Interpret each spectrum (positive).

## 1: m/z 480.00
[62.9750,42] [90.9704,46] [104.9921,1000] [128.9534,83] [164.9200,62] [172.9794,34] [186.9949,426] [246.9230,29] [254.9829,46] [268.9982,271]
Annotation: Likely inorganic or metal-containing ion. A better scan would help confirm this. RT 0.8 min.

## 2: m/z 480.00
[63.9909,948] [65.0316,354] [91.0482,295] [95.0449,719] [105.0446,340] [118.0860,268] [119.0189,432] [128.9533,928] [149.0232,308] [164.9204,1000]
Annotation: Likely inorganic or metal-containing ion. A better scan would help confirm this. RT 0.9 min.

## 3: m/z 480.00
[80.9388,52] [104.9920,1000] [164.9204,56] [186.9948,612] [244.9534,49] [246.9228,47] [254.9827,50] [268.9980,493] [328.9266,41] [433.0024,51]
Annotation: Likely inorganic or metal-containing ion. A better scan would help confirm this. RT 0.8 min.

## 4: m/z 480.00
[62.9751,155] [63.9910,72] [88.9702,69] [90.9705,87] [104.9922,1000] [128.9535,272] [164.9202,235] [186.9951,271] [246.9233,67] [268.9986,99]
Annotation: Likely inorganic or metal-containing ion. A better scan would help confirm this. RT 0.9 min.

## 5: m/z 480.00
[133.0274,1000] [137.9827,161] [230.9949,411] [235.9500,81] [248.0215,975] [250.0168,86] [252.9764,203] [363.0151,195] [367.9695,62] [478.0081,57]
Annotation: Likely inorganic or metal-containing ion. A better scan would help confirm this. RT 0.7 min.

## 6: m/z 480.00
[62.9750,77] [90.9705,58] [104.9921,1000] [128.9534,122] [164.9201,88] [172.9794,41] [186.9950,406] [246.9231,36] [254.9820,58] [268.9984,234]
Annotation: Likely inorganic or metal-containing ion. A better scan would help confirm this. RT 0.9 min.

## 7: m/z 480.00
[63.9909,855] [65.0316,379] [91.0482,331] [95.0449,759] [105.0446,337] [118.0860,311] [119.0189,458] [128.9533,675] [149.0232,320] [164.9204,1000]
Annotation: Likely inorganic or metal-containing ion. A better scan would help confirm this. RT 0.9 min.

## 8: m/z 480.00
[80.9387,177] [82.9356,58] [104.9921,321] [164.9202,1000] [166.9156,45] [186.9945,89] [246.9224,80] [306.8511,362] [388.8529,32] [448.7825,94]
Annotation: Likely inorganic or metal-containing ion. RT 0.7 min.

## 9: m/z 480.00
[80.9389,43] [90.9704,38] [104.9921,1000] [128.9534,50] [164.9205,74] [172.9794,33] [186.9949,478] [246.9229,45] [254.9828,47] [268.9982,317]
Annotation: Likely inorganic or metal-containing ion. A better scan would help confirm this. RT 0.8 min.

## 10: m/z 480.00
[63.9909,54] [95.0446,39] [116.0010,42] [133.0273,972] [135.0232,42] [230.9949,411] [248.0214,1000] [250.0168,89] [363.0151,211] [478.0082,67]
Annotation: Likely inorganic or metal-containing ion. A better scan would help confirm this. RT 0.7 min.

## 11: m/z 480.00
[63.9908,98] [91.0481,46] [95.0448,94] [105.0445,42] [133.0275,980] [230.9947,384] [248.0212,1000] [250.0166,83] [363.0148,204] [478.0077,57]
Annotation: Likely inorganic or metal-containing ion. A better scan would help confirm this. RT 0.7 min.

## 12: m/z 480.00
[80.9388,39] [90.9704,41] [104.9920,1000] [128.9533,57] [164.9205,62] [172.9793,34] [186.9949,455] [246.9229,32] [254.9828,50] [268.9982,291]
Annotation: Likely inorganic or metal-containing ion. A better scan would help confirm this. RT 0.8 min.

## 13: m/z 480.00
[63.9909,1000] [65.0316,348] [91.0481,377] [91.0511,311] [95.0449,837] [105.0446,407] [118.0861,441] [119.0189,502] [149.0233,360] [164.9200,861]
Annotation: Likely inorganic or metal-containing ion. A better scan would help confirm this. RT 0.9 min.

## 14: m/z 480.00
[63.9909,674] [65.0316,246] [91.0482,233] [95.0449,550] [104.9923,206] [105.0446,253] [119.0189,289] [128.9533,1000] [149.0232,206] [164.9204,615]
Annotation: Likely inorganic or metal-containing ion. A better scan would help confirm this. RT 0.9 min.

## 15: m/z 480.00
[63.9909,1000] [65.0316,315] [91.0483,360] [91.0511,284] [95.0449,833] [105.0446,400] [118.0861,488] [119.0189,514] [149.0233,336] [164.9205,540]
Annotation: Likely inorganic or metal-containing ion. A better scan would help confirm this. RT 1.0 min.

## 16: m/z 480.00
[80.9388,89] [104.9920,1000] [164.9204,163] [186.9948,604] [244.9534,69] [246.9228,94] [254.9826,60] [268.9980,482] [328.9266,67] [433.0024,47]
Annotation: Likely inorganic or metal-containing ion. A better scan would help confirm this. RT 0.8 min.

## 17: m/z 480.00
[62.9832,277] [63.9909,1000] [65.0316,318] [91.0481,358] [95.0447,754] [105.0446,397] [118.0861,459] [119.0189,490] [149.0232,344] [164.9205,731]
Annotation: Likely inorganic or metal-containing ion. A better scan would help confirm this. RT 1.0 min.

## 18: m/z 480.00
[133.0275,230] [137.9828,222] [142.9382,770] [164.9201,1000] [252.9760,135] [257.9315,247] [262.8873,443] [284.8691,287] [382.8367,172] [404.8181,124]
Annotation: Likely inorganic or metal-containing ion. RT 0.7 min.

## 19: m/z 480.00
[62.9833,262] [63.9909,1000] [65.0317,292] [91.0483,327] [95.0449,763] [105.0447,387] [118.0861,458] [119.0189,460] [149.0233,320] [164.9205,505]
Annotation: Likely inorganic or metal-containing ion. A better scan would help confirm this. RT 1.0 min.

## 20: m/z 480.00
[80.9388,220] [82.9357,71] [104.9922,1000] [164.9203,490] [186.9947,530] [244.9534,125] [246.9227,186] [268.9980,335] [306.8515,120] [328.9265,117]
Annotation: Likely inorganic or metal-containing ion. A better scan would help confirm this. RT 0.8 min.

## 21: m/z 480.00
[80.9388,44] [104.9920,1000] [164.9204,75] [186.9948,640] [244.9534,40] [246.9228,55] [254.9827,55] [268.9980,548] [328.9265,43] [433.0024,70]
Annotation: Likely inorganic or metal-containing ion. A better scan would help confirm this. RT 0.8 min.

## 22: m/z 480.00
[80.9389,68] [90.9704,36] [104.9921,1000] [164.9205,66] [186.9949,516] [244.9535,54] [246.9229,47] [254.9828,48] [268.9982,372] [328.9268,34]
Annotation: Likely inorganic or metal-containing ion. A better scan would help confirm this. RT 0.8 min.

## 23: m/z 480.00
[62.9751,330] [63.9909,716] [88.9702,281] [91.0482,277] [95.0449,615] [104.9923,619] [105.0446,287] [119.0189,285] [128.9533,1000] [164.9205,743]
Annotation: Likely inorganic or metal-containing ion. A better scan would help confirm this. RT 0.9 min.

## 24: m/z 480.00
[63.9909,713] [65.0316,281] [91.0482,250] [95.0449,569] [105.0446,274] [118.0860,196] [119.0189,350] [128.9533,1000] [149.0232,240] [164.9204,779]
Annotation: Likely inorganic or metal-containing ion. A better scan would help confirm this. RT 0.9 min.

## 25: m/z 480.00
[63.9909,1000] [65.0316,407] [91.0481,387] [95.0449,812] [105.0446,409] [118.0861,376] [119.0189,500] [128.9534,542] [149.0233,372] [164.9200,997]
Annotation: Likely inorganic or metal-containing ion. A better scan would help confirm this. RT 0.9 min.

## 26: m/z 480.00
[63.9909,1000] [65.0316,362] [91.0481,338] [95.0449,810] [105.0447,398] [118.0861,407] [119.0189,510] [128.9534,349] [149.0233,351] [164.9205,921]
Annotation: Likely inorganic or metal-containing ion. A better scan would help confirm this. RT 0.9 min.

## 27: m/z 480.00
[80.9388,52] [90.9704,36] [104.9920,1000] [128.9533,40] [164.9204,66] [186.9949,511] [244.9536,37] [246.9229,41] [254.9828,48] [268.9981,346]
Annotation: Likely inorganic or metal-containing ion. A better scan would help confirm this. RT 0.8 min.

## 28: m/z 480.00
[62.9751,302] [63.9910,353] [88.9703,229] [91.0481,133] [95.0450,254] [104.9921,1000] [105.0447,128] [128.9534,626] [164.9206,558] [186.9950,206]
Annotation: Likely inorganic or metal-containing ion. A better scan would help confirm this. RT 0.9 min.

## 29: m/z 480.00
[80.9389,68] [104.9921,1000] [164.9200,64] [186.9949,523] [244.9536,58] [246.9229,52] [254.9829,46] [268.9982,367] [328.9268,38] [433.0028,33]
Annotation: Likely inorganic or metal-containing ion. A better scan would help confirm this. RT 0.8 min.

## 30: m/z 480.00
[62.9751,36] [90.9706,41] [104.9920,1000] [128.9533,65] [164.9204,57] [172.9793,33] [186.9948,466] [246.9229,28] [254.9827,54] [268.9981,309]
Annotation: Likely inorganic or metal-containing ion. A better scan would help confirm this. RT 0.8 min.

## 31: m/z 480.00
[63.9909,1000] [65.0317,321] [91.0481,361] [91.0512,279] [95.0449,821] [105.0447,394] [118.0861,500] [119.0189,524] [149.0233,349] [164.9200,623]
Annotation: Likely inorganic or metal-containing ion. A better scan would help confirm this. RT 1.0 min.

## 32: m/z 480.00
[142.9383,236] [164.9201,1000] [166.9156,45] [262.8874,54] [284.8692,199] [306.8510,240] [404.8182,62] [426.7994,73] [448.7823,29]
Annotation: Likely inorganic or metal-containing ion. RT 0.7 min.

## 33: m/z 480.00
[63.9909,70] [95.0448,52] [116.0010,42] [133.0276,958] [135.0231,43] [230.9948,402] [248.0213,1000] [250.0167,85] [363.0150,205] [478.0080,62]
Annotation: Likely inorganic or metal-containing ion. A better scan would help confirm this. RT 0.7 min.

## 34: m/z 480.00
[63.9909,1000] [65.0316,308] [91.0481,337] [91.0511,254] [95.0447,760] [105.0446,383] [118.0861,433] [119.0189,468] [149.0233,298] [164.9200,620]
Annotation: Likely inorganic or metal-containing ion. A better scan would help confirm this. RT 1.0 min.

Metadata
Method: in-house method, reversed-phase LC-HRMS
Run type: blank
